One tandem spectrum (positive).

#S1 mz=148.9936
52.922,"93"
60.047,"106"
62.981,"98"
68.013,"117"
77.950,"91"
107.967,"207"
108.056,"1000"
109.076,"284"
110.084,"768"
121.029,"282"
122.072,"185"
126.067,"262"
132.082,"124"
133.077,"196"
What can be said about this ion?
Formula: undetermined. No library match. Observed at 6.4 min.

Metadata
Source: Mus musculus
Mass spectrometer: Q Exactive
Time: 10 weeks
Material: blood plasma
Study: 2018 Mouse intermittent hypoxia (IH) - Blood plasma
